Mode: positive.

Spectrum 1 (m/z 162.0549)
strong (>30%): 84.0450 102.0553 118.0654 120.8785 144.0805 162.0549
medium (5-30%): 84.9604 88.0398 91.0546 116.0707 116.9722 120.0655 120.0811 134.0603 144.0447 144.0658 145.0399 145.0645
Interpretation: Ion formula C9H8NO2+; adduct and structure open. Elutes at 4.7 min.

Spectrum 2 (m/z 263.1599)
strong (>30%): 84.0449 [C4H6NO+] 126.0551 [C6H8NO2+]
medium (5-30%): 70.0659 [C4H8N+] 81.0704 [C6H9+] 91.0544 [C7H7+] 95.0860 [C7H11+] 107.0858 [C8H11+] 109.1018 [C8H13+] 121.1019 [C9H13+] 125.0713 [C6H9N2O+] 127.0730 133.1012 [C10H13+] 147.1167 171.0764 181.0974 [C9H13N2O2+] 199.1074 [C9H15N2O3+] 232.0780 245.2259
Interpretation: Best ion formula, uncertain: C11H23N2O5+. This ion alone may not settle the call. Elutes at 4.7 min.

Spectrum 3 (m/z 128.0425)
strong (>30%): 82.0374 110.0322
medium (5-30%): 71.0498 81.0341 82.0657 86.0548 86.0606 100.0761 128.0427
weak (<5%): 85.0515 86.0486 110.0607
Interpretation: Ion formula C6H7O3+; adduct and structure open. The selected precursor is its M+1 isotope peak. Elutes at 5.4 min.

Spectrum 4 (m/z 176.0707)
strong (>30%): 91.0547 [C7H7+] 118.8805 119.0494 [C8H7O+] 132.0807 [C9H10N+] 136.8509
medium (5-30%): 80.0502 [C5H6N+] 88.0220 115.0544 [C9H7+] 117.0578 118.0655 [C8H8N+] 120.0809 [C8H10N+] 121.0889 136.0753 137.0459 150.0556 [C8H8NO2+] 150.0914 154.8611 160.0752
Interpretation: Ion C10H10NO2+, likely [M+H]+ of C10H9NO2; structure open. Elutes at 4.1 min.

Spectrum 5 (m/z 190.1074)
strong (>30%): 84.0814 [C5H10N+] 85.0654 [C5H9O+] 102.0918 [C5H12NO+] 144.1020 [C7H14NO2+] 162.0550
medium (5-30%): 107.9064 130.0656 143.9273 144.0808 148.0969 [C6H14NO3+] 166.9432
weak (<5%): 113.9639 125.9170 131.9746 148.9330 172.0754 190.1068 [C8H16NO4+ (precursor)]
Interpretation: Ion formula C8H16NO4+; adduct and structure open. Elutes at 5.2 min.

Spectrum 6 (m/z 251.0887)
strong (>30%): 125.0235 127.0729 139.0728 251.0888 [C9H11N6O3+ (precursor)]
medium (5-30%): 81.0342 [C5H5O+] 97.0289 [C5H5O2+] 179.1040 [C7H11N6+] 205.0831 [C8H9N6O+] 207.0990 [C8H11N6O+] 233.0780 [C9H9N6O2+]
weak (<5%): 81.0704 85.0514 95.0862 109.1016 125.0599 143.0339 148.0872 233.1148
Interpretation: Best ion formula, uncertain: C9H11N6O3+. Elutes at 5.2 min.

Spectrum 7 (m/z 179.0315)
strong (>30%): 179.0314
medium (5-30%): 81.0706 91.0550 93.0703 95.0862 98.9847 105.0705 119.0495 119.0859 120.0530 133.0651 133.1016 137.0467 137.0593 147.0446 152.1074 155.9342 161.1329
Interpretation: Ion formula C7H8NaO4+; adduct and structure open. This ion alone may not settle the call. Elutes at 5.3 min.

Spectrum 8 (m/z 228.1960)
strong (>30%): 186.1854 [C11H24NO+] 228.1959 [C13H26NO2+ (precursor)]
medium (5-30%): 70.0659 [C4H8N+] 95.0860 [C7H11+] 109.1015 [C8H13+] 126.0551 151.1482 [C11H19+] 168.0657 182.1543 [C11H20NO+]
weak (<5%): 71.0693 81.0705 [C6H9+] 97.1017 [C7H13+] 98.0606 [C5H8NO+] 112.0760 113.0794 114.0553 [C5H8NO2+] 115.0588 165.1275
Interpretation: Ion C13H26NO2+, likely [M+H]+ of C13H25NO2; structure open. Elutes at 5.3 min.
Possible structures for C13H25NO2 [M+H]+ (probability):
  14% N-(9-methyl-8-oxodecyl)acetamide, CC(=O)NCCCCCCCC(=O)C(C)C
  13% N-(10-oxoundecyl)acetamide, CC(=O)CCCCCCCCCNC(C)=O
  12% CCCC(O)CC1CCCC(CC(C)=O)N1
  4% N-(8-oxoundecyl)acetamide, CCCC(=O)CCCCCCCNC(C)=O
  57% not listed

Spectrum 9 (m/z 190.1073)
strong (>30%): 144.1019 [C7H14NO2+] 154.0863 [C8H12NO2+] 162.0550 172.0969 [C8H14NO3+]
medium (5-30%): 101.0602 [C5H9O2+] 166.9433
weak (<5%): 82.0656 83.0498 [C5H7O+] 107.9065 110.0607 111.0445 [C6H7O2+] 125.9170 126.0916 [C7H12NO+] 129.0546 [C6H9O3+] 130.0653 143.9272 190.1064 [C8H16NO4+ (precursor)]
Interpretation: Ion formula C8H16NO4+; adduct and structure open. Elutes at 4.3 min.

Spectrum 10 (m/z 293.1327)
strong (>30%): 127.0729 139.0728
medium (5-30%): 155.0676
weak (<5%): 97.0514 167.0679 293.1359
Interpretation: Best ion formula, uncertain: C14H18N3O4+. The selected precursor is its M+1 isotope peak. Elutes at 5.5 min.

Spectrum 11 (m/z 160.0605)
strong (>30%): 100.0762 118.8807
medium (5-30%): 71.0499 [C4H7O+] 88.0763 [C4H10NO+] 100.0398 [C4H6NO2+] 102.0554 [C4H8NO2+] 113.9643 114.0553 [C5H8NO2+] 116.0710 [C5H10NO2+] 118.0655 131.9748 160.0611 [C6H10NO4+ (precursor)]
weak (<5%): 82.0294 [C4H4NO+] 86.0609 [C4H8NO+] 96.0451 [C5H6NO+] 124.0764 128.0344 [C5H6NO3+] 132.0815
Interpretation: Ion C6H10NO4+, likely [M+H]+ of C6H9NO4; structure open. Elutes at 5.9 min.

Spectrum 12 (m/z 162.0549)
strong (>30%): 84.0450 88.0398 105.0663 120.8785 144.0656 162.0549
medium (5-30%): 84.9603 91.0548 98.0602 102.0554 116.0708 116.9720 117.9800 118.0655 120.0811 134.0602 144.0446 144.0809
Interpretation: Ion formula C9H8NO2+; adduct and structure open. Elutes at 4.1 min.

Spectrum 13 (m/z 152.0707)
strong (>30%): 110.0604 [C6H8NO+]
medium (5-30%): 92.9002 107.0496 [C7H7O+] 124.0760 [C7H10NO+] 152.0704 [C8H10NO2+ (precursor)]
weak (<5%): 79.0550 91.0547 93.0705 95.0497 [C6H7O+] 96.0450 106.0654 107.0860 109.1016 110.0357 128.0457 133.9265 134.0600 [C8H8NO+] 135.0805
Interpretation: Ion C8H10NO2+, likely [M+H]+ of C8H9NO2; structure open. Elutes at 4.8 min.
Possible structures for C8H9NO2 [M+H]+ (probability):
  49% Acetaminophen, CC(=O)Nc1ccc(O)cc1
  51% not listed

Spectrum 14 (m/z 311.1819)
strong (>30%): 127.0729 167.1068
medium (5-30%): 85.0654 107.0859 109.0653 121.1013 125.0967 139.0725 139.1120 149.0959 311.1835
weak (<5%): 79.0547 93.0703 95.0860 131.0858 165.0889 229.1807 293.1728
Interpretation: Small ions: 139.1120 C9H15O+, 125.0967 C8H13O+, 121.1013 C9H13+, 109.0653 C7H9O+, 107.0859 C8H11+, 85.0654 C5H9O+. Elutes at 5.5 min.

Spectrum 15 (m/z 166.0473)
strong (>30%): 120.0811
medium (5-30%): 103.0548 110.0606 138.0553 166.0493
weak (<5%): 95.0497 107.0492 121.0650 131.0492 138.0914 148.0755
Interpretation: Best ion formula, uncertain: C8H8NO3+. Much of the strong signal is not assigned to this ion. Elutes at 4.4 min.

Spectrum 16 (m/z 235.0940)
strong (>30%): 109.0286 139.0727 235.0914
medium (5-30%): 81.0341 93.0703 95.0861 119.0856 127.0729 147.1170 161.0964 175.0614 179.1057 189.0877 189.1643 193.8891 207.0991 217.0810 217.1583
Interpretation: Neutral losses: CO to 207.0991. Small ions: 119.0856 C9H11+, 109.0286 C6H5O2+, 95.0861 C7H11+, 93.0703 C7H9+, 81.0341 C5H5O+. Formula candidates: C11H16NaO4+ 0.19. Elutes at 4.8 min.

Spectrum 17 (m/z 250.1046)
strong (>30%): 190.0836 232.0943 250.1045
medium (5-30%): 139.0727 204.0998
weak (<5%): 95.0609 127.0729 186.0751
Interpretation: Neutral losses: H2O to 232.0943, C2H4O2 to 190.0836. Formula candidates: C11H17NNaO4+ 0.46. Elutes at 5.8 min.

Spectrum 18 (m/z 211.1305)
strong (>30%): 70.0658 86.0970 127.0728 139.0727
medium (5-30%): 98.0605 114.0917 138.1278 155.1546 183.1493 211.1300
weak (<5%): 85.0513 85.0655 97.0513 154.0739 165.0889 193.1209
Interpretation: Small ions: 138.1278 C9H16N+, 86.0970 C5H12N+. Often a marker: 86.0970 (leucine or isoleucine immonium); isomers are possible. Elutes at 4.5 min.

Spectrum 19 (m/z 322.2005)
strong (>30%): 119.0858 [C9H11+] 138.0549 [C7H8NO2+] 139.0586 145.1012 [C11H13+] 163.1117 [C11H15O+] 187.0795 191.1067 [C12H15O2+] 277.1112
medium (5-30%): 86.0970 [C5H12N+] 91.0546 [C7H7+] 117.0701 [C9H9+] 121.1017 [C9H13+] 126.0553 [C6H8NO2+] 144.0654 [C6H10NO3+] 145.0690 168.0654 [C8H10NO3+] 169.0692 186.0759 [C8H12NO4+]
Interpretation: Tentatively CFA-L-isoleucine, CCC1C=C(C(=O)NC(C(=O)O)C(C)CC)C2CCC(=O)C2C1 or a related isomer (C18H27NO4, [M+H]+). Class: Carboxylic acids and derivatives. Elutes at 5.6 min.
Possible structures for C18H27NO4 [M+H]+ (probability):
  51% CFA-L-isoleucine, CCC1C=C(C(=O)NC(C(=O)O)C(C)CC)C2CCC(=O)C2C1
  49% not listed

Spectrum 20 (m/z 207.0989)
strong (>30%): 179.1041 [C7H11N6+] 207.0985 [C8H11N6O+ (precursor)]
medium (5-30%): 166.0479
weak (<5%): 91.0546 110.0464 119.0497 137.0825 [C6H9N4+] 147.0437 148.0753 165.0774 175.0389 189.0883
Interpretation: Best ion formula, uncertain: C8H11N6O+. Elutes at 4.4 min.
Possible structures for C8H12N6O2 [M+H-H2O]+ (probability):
  12% Nc1nc(N)nc(N2CCCC2C(=O)O)n1 (in silico)
  88% not listed

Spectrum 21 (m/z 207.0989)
strong (>30%): 179.1040 [C7H11N6+] 207.0988 [C8H11N6O+ (precursor)]
medium (5-30%): 189.0070
weak (<5%): 81.0342 85.0515 120.0558 [C6H6N3+] 146.9965 162.0775 164.0805 174.9910 193.0025
Interpretation: Best ion formula, uncertain: C8H11N6O+. Elutes at 5.7 min.
Possible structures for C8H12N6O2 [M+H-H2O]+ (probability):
  12% Nc1nc(N)nc(N2CCCC2C(=O)O)n1 (in silico)
  88% not listed

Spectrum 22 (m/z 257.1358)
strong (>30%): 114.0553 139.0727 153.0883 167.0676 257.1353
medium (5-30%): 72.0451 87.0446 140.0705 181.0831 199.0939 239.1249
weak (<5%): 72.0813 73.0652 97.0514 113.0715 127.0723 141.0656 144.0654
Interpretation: Small ions: 87.0446 C4H7O2+. Elutes at 4.4 min.

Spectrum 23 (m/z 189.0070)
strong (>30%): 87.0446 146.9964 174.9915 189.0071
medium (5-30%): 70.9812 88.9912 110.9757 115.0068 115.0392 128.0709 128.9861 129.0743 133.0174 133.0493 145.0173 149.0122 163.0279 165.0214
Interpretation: Likely calcium adduct ion: CaC6H8NO2Na+. Elutes at 5.6 min.

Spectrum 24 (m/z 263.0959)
strong (>30%): 263.0962 [C12H15N4OS+ (precursor)]
medium (5-30%): 84.0449 [C4H6NO+] 115.0214 [C5H7OS+] 126.0552 232.0775 [C11H12N4S+•]
weak (<5%): 81.0706 [C6H9+] 84.9601 95.0859 [C7H11+] 125.0713 [C6H9N2O+] 127.0728 147.0794 149.0825 [C7H9N4+] 181.0972 186.0766 199.0983 [C11H11N4+] 233.0856 [C11H13N4S+] 245.0859 [C12H13N4S+] 245.2262
Interpretation: Ion formula C12H15N4OS+; adduct and structure open. Class: Diazines. Elutes at 4.9 min.

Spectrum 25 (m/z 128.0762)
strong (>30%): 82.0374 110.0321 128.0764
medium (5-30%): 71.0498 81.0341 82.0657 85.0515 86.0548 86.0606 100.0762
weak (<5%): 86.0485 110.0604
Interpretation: Unknown. Elutes at 5.3 min.

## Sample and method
Source given for the study: Streptomyces
Acquired on: Q Exactive
Study design: Streptomyces species, including clavulanic acid producers, were grown on solid media and extracted with methanol (M) or PBS. Extracts were compared by untargeted LC-MS/MS to link metabolites to biosynthetic gene clusters. Runs include overexpression and knockout strains versus wild type, several media, environmental samples, media controls and blanks.
Extract: methanol
Project: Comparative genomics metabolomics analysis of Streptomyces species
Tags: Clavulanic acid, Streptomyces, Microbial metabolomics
